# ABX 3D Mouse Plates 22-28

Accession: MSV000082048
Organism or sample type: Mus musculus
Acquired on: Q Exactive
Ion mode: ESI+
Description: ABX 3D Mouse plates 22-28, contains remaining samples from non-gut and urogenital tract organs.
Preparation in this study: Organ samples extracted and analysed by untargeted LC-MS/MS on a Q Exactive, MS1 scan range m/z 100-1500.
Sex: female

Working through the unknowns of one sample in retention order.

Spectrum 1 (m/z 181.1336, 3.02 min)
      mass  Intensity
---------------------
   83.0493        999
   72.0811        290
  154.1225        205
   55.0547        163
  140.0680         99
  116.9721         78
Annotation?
Neutral losses: HCN to 154.1225. Likely formula C10H16N2O ([M+H]+, ion C10H17N2O+).

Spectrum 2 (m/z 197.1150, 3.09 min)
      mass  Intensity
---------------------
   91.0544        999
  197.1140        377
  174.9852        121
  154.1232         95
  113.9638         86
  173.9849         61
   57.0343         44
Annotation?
Not annotated.

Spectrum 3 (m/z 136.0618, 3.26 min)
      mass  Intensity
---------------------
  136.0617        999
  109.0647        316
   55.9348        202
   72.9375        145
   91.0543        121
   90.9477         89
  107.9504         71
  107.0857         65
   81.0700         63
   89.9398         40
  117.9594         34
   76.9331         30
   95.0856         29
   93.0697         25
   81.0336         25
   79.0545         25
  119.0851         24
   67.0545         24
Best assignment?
Ion formula probably C5H6N5+. This spectrum alone may not be enough to confirm it.

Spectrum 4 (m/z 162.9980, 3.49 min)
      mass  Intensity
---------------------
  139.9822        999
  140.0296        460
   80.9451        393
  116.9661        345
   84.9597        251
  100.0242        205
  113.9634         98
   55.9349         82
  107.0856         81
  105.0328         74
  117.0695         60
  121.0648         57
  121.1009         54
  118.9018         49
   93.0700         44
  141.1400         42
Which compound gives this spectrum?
Reads as inorganic or metal-containing ion.

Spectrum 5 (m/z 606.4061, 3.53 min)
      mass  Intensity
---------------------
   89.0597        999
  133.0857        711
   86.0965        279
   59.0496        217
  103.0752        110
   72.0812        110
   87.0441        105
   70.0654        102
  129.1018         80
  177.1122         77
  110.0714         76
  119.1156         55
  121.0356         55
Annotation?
Fragment formulas: 133.0857 C6H13O3+, 103.0752 C5H11O2+, 89.0597 C4H9O2+, 59.0496 C3H7O+. Ion formula probably C27H60NO13+.

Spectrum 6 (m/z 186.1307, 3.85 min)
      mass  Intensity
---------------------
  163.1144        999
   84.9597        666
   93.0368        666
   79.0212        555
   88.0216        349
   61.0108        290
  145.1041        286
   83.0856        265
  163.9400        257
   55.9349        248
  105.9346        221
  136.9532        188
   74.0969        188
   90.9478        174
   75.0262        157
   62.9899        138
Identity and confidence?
Fragment formulas: 88.0216 C3H6NS+, 61.0108 C2H5S+. Ion formula probably C10H20NS+.

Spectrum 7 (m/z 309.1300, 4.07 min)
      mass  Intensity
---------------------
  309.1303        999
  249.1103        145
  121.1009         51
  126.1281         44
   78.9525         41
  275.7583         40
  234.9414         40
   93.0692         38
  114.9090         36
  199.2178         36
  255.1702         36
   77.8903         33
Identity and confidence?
Neutral losses: C2H4O2 to 249.1103. Fragment formulas: 249.1103 C12H18NaO4+, 121.1009 C9H13+. Ion formula probably C14H22NaO6+.

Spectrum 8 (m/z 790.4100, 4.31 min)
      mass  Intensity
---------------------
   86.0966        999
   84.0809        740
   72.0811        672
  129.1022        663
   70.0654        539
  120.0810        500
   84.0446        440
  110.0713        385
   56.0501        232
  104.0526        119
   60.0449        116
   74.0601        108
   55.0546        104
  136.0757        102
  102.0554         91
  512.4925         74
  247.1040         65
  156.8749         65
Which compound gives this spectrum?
Small ions: 129.1022 C6H13N2O+, 120.0810 C8H10N+, 110.0713 C5H8N3+, 86.0966 C5H12N+, 84.0809 C5H10N+, 84.0446 C4H6NO+, 72.0811 C4H10N+, 70.0654 C4H8N+.

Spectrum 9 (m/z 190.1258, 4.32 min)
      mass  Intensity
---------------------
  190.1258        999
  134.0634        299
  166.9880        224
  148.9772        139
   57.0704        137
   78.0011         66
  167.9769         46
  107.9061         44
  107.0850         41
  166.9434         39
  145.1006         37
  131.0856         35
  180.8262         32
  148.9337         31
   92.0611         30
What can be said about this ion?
Neutral losses: C4H8 to 134.0634. Fragments: 134.0634 C5H12NOS+, 107.0850 C8H11+, 78.0011 CH4NOS+, 57.0704 C4H9+. Likely formula C9H19NOS ([M+H]+, ion C9H20NOS+).

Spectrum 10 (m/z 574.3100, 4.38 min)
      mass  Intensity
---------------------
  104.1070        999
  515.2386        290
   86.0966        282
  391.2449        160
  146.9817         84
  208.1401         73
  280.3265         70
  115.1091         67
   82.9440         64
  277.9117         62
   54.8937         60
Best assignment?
Neutral losses: C3H9N to 515.2386. Peaks explained: 515.2386 C23H41NaO9P+, 104.1070 C5H14NO+. A weak lead: LPC 18:2;O2, C26H50NO9P, [M+Na]+.

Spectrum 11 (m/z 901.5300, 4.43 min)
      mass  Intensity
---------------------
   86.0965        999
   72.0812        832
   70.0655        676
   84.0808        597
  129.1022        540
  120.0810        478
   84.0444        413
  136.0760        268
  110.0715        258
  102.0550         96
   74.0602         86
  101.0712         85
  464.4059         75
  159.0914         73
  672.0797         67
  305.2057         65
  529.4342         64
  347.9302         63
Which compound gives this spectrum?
Small ions: 136.0760 C8H10NO+, 129.1022 C6H13N2O+, 120.0810 C8H10N+, 86.0965 C5H12N+, 84.0808 C5H10N+, 84.0444 C4H6NO+, 72.0812 C4H10N+, 70.0655 C4H8N+.

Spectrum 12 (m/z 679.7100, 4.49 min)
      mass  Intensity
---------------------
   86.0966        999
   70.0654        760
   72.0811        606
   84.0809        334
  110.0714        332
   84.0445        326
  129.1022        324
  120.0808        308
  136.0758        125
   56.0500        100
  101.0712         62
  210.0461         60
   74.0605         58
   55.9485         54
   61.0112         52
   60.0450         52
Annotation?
Small ions: 129.1022 C6H13N2O+, 120.0808 C8H10N+, 110.0714 C5H8N3+, 86.0966 C5H12N+, 84.0809 C5H10N+, 84.0445 C4H6NO+, 72.0811 C4H10N+, 70.0654 C4H8N+. Candidate ion formulas, none certain: C44H91N2O2+ (score 0.14, explains 86%).

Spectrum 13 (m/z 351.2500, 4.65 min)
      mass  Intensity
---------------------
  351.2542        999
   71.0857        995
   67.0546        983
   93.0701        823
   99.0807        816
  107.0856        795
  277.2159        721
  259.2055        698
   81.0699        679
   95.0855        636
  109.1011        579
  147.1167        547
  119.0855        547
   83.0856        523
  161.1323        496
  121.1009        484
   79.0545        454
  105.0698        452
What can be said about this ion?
Main product ions: 93.0701 C7H9+, 71.0857 C5H11+, 67.0546 C5H7+. Ion formula probably C21H35O4+.

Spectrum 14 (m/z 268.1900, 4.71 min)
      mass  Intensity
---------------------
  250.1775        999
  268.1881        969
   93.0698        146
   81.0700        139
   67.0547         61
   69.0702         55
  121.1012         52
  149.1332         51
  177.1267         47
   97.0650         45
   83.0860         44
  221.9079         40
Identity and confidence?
Small ions: 149.1332 C11H17+, 121.1012 C9H13+, 93.0698 C7H9+, 81.0700 C6H9+, 69.0702 C5H9+, 67.0547 C5H7+.

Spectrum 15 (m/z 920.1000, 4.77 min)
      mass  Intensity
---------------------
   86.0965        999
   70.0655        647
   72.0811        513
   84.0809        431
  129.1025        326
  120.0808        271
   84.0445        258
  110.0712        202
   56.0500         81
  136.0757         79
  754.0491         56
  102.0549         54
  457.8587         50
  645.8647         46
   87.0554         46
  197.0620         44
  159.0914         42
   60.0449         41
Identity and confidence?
Small ions: 129.1025 C6H13N2O+, 120.0808 C8H10N+, 110.0712 C5H8N3+, 86.0965 C5H12N+, 84.0809 C5H10N+, 84.0445 C4H6NO+, 72.0811 C4H10N+, 70.0655 C4H8N+.

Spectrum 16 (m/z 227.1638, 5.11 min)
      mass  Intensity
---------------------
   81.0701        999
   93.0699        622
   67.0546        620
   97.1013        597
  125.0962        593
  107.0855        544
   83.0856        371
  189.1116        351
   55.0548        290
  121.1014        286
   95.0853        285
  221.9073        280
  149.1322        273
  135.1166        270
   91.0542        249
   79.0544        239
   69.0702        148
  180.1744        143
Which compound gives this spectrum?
Peaks explained: 97.1013 C7H13+, 93.0699 C7H9+, 81.0701 C6H9+, 67.0546 C5H7+. Likely formula C13H22O3 ([M+H]+, ion C13H23O3+).

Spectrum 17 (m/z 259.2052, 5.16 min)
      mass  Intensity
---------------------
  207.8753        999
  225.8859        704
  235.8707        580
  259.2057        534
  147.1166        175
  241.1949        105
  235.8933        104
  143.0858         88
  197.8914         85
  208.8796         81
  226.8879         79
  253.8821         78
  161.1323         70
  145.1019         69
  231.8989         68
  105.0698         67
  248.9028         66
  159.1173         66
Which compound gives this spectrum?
Neutral losses: H2O to 241.1949. The ion is C18H27O+. This scan alone may not settle the call. Much of the strong signal is not assigned to this ion.

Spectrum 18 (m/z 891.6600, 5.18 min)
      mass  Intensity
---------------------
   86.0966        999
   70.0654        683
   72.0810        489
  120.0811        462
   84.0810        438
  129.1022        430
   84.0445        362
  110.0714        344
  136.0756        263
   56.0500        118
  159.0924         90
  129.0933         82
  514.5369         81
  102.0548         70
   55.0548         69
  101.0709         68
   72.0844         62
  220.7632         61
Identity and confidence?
Small ions: 129.1022 C6H13N2O+, 120.0811 C8H10N+, 110.0714 C5H8N3+, 86.0966 C5H12N+, 84.0810 C5H10N+, 84.0445 C4H6NO+, 72.0810 C4H10N+, 70.0654 C4H8N+.

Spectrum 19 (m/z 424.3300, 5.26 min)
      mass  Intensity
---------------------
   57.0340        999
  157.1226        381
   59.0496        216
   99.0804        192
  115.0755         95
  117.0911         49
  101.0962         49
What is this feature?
Small ions: 157.1226 C9H17O2+, 115.0755 C6H11O2+, 99.0804 C6H11O+, 59.0496 C3H7O+, 57.0340 C3H5O+.

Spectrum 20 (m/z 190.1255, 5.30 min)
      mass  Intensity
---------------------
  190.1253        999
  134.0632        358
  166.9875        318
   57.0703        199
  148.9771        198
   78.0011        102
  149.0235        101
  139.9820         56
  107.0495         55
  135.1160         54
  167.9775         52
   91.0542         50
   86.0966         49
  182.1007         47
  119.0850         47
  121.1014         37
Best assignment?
Neutral losses: C4H8 to 134.0632. Fragment formulas: 134.0632 C5H12NOS+, 57.0703 C4H9+. Likely formula C9H19NOS ([M+H]+, ion C9H20NOS+).

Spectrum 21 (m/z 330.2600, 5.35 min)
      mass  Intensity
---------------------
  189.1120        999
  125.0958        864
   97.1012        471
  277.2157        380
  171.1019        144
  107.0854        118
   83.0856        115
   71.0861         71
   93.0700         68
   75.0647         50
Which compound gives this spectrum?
Small ions: 107.0854 C8H11+, 97.1012 C7H13+, 93.0700 C7H9+, 83.0856 C6H11+, 71.0861 C5H11+.

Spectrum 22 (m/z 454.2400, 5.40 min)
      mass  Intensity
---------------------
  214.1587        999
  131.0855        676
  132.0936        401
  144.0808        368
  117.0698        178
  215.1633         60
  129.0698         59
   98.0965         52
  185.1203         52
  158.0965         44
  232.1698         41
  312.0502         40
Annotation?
Small ions: 144.0808 C10H10N+, 131.0855 C10H11+, 129.0698 C10H9+, 117.0698 C9H9+, 98.0965 C6H12N+. Candidate ion formulas, none certain: C18H36N3O10+ (score 0.26, explains 93%).

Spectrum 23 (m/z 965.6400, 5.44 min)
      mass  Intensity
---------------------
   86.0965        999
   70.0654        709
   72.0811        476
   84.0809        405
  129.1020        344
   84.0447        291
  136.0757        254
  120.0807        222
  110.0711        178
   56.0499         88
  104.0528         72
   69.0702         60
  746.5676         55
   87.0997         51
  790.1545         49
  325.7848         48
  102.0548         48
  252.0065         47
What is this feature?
Small ions: 136.0757 C8H10NO+, 120.0807 C8H10N+, 110.0711 C5H8N3+, 86.0965 C5H12N+, 84.0809 C5H10N+, 84.0447 C4H6NO+, 72.0811 C4H10N+, 70.0654 C4H8N+.

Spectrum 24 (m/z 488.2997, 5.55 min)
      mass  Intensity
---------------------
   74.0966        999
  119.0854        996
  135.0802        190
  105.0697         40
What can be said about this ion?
Candidate ion formulas, none certain: C28H42NO6+ (score 0.78, explains 78%). Under C28H42NO6+: fragment formulas: 135.0802 C9H11O+, 119.0854 C9H11+, 74.0966 C4H12N+.

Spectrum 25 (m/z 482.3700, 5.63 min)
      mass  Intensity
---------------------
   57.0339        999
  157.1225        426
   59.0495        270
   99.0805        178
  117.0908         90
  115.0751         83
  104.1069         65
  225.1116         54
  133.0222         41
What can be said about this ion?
Likely formula C24H48O8 ([M+NH4]+, ion C24H52NO8+). Likely class: Organooxygen compounds.
Ranked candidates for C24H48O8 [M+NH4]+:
  C=CCOCC(C)OCC(C)OCC(C)OCC(C)OCC(C)OCC(C)OCC(C)O (in silico): 22%
  none of these: 78%
